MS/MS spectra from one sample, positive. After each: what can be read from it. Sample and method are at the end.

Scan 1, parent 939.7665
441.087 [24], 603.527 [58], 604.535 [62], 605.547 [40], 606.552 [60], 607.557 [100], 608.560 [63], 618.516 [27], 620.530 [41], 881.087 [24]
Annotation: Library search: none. No formula scored well. Eluted at 671 s. Collision energy 35.

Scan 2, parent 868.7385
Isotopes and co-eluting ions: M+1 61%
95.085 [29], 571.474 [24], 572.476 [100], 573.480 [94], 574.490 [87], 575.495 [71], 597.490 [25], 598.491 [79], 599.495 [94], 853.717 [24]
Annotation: Ion formula C55H98NO6+; adduct and structure open. Eluted at 673 s. Collision energy 35.

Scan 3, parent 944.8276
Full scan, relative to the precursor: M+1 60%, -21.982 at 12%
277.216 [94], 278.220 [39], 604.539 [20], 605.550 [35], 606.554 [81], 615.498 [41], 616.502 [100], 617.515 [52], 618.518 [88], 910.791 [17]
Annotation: Ion formula probably C59H110NO7+. Eluted at 671 s. Collision energy 35.

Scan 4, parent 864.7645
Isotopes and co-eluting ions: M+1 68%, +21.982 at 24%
95.085 [14] [C7H11+], 109.101 [8] [C8H13+], 261.221 [8] [C18H29O+], 279.232 [8] [C18H31O2+], 313.273 [6] [C19H37O3+], 467.374 [9] [C28H51O5+], 551.504 [69] [C35H67O4+], 573.488 [17], 577.519 [26] [C37H69O4+], 591.499 [100] [C37H67O5+]
Annotation: Ion formula probably C53H102NO7+. Eluted at 673 s. Collision energy 35.

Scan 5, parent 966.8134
133.086 [42], 146.933 [29], 147.117 [37] [C11H15+], 153.956 [30], 415.823 [37], 418.690 [37], 603.534 [100] [C39H71O4+], 605.551 [53] [C39H73O4+], 609.574 [45], 619.515 [38]
Annotation: Ion formula probably C59H109NNaO7+. This ion alone may not settle the call. Confidence 0.78. The spectrum may be mixed. Eluted at 673 s. Collision energy 35.

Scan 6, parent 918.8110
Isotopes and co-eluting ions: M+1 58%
95.085 [21] [C7H11+], 277.216 [32] [C18H29O2+], 599.503 [35], 601.518 [37] [C39H69O4+], 603.533 [45] [C39H71O4+], 604.539 [25], 605.546 [62], 617.513 [56] [C39H69O5+], 618.518 [47], 619.525 [100]
Annotation: Ion formula C57H108NO7+; adduct and structure open. Class: Glycerolipids. Confidence 0.90. Eluted at 672 s. Collision energy 35.

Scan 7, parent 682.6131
87.044 [11] [C4H7O2+], 89.060 [61], 95.085 [8] [C7H11+], 109.101 [9] [C8H13+], 133.086 [35], 135.117 [12] [C10H15+], 147.117 [14] [C11H15+], 161.133 [9] [C12H17+], 177.112 [17], 369.352 [100] [C27H45+]
Annotation: Probably CE 18:2;O, C45H76O3, as [M+NH4]+. Confidence 0.84. The spectrum may be mixed. Eluted at 674 s. Collision energy 35.

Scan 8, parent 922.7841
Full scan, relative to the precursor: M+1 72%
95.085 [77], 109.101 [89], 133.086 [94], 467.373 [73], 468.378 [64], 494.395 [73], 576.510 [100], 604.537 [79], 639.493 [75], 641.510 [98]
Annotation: Ion formula probably C59H104NO6+. This scan alone may not settle the call. Eluted at 673 s. Collision energy 35.

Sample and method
Sample origin: Homo sapiens
Mass spectrometer: Obitrap ID-X Tribrid
Material: tibial bone
Clinical group: deceased body donor
Time: 2-10 days (fresh, pre-placement)
Decomposition stage: Fresh
Method: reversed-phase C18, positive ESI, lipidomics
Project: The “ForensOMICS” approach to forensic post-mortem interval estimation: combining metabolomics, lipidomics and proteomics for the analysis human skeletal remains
